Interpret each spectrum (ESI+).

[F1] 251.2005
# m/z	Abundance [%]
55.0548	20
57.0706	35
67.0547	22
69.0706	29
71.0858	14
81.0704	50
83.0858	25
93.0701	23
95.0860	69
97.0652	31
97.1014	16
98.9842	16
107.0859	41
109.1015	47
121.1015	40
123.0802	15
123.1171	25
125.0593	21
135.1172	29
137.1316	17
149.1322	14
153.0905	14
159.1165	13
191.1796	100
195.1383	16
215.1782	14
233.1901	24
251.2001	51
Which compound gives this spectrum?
[M+H]+ of C16H26O2, probably Sclareolide, CC1(C)CCCC2(C)C1CCC1(C)OC(=O)CC12. RT 610 s.
Peak assignments: 251.2001 C16H27O2+ precursor; 233.1901 C16H25O+ (H2O lost); 195.1383 C12H19O2+ (C4H8 lost); 191.1796 C14H23+ (C2H4O2 lost); 153.0905 C9H13O2+ (C7H14 lost); 149.1322 C11H17+; 135.1172 C10H15+; 125.0593 C7H9O2+; 123.1171 C9H15+; 123.0802 C8H11O+; 121.1015 C9H13+; 109.1015 C8H13+; 107.0859 C8H11+; 97.1014 C7H13+; 97.0652 C6H9O+; 95.0860 C7H11+; 93.0701 C7H9+; 83.0858 C6H11+; 81.0704 C6H9+; 71.0858 C5H11+; 69.0706 C5H9+; 67.0547 C5H7+; 57.0706 C4H9+; 55.0548 C4H7+
Possible structures for C16H26O2 [M+H]+ (probability): Sclareolide, CC1(C)CCCC2(C)C1CCC1(C)OC(=O)CC12, p=0.78; none of these, p=0.22

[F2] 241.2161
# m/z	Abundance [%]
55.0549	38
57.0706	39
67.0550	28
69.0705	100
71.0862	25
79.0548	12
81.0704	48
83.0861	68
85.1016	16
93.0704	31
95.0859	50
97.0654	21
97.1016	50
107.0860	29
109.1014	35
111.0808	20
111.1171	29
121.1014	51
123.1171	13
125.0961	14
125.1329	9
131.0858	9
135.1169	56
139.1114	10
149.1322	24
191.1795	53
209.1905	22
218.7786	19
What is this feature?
C15H29O2+; most likely C15H28O2 as [M+H]+. No structure assigned. Likely class: Fatty Acyls. RT 612 s.
Peak assignments: 209.1905 C14H25O+ (CH4O lost); 191.1795 C14H23+ (CH6O2 lost); 139.1114 C9H15O+; 125.1329 C9H17+; 125.0961 C8H13O+; 123.1171 C9H15+; 121.1014 C9H13+; 111.1171 C8H15+; 111.0808 C7H11O+; 109.1014 C8H13+; 107.0860 C8H11+; 97.1016 C7H13+; 97.0654 C6H9O+; 95.0859 C7H11+; 93.0704 C7H9+; 85.1016 C6H13+; 83.0861 C6H11+; 81.0704 C6H9+; 79.0548 C6H7+; 71.0862 C5H11+; 69.0705 C5H9+; 67.0550 C5H7+; 57.0706 C4H9+; 55.0549 C4H7+

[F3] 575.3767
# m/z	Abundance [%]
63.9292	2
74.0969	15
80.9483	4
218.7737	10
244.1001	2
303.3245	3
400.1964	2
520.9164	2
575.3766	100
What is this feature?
Ion formula C28H56NaO10+; adduct and structure open. Another ion of the same compound would help confirm this. RT 612 s.

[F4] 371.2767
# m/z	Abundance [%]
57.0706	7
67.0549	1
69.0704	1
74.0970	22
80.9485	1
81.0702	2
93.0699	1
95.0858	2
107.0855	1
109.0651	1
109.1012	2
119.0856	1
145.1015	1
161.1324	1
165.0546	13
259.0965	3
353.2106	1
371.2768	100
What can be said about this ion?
Ion formula probably C19H40NaO5+. Another ion of the same compound would help confirm this. RT 612 s.

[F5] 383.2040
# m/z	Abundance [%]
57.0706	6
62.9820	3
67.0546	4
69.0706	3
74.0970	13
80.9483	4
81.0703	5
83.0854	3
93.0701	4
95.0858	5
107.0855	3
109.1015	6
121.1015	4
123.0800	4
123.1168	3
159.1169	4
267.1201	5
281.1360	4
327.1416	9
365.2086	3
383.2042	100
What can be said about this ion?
Ion formula probably C18H32NaO7+. A better scan would help confirm this. RT 613 s.
Peak assignments: 383.2042 C18H32NaO7+ precursor; 327.1416 C14H24NaO7+ (C4H8 lost); 281.1360 C13H22NaO5+; 267.1201 C12H20NaO5+; 159.1169 C12H15+; 123.1168 C9H15+; 123.0800 C8H11O+; 121.1015 C9H13+; 109.1015 C8H13+; 107.0855 C8H11+; 95.0858 C7H11+; 93.0701 C7H9+; 83.0854 C6H11+; 81.0703 C6H9+; 69.0706 C5H9+; 67.0546 C5H7+; 57.0706 C4H9+

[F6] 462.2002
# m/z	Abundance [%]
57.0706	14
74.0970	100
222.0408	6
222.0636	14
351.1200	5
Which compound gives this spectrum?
Fragments with one fitting formula: 74.0970 C4H12N+. Ranked ion formulas (unconfirmed): C24H29N3NaO5+ (score 0.12, explains 83%). RT 614 s.

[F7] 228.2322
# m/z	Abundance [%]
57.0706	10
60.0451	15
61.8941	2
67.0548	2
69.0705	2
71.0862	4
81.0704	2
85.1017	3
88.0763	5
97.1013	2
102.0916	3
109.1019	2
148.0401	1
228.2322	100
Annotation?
C14H30NO+; most likely C14H29NO as [M+H]+. No structure assigned. RT 616 s.
Peak assignments: 228.2322 C14H30NO+ precursor; 109.1019 C8H13+; 102.0916 C5H12NO+; 97.1013 C7H13+; 88.0763 C4H10NO+; 85.1017 C6H13+; 81.0704 C6H9+; 71.0862 C5H11+; 69.0705 C5H9+; 67.0548 C5H7+; 60.0451 C2H6NO+; 57.0706 C4H9+
Possible structures for C14H29NO [M+H]+ (probability): N-dodecylacetamide, CCCCCCCCCCCCNC(C)=O, p=0.11; Tetradecanamide, CCCCCCCCCCCCCC(N)=O, p=0.03; none of these, p=0.86

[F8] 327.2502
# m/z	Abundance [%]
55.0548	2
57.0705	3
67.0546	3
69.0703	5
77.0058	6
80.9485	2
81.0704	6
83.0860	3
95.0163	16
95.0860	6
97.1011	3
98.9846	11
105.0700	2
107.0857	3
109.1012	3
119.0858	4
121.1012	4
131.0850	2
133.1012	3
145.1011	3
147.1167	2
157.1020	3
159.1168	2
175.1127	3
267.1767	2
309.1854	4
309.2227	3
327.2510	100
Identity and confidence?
Ion formula probably C17H36NaO4+. Another ion of the same compound would help confirm this. RT 616 s.

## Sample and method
Source given for the study: environmental samples
Instrument: Q Exactive
Preparation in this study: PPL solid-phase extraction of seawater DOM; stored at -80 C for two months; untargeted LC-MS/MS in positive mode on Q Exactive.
Method: LC-MS/MS positive mode, Q Exactive
Material: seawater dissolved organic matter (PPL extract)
Setting: CTD cast seawater
Dataset: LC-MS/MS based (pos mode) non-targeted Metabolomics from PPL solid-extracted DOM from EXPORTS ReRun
Tags: dom, EXPORTS, Marine Metabolomics
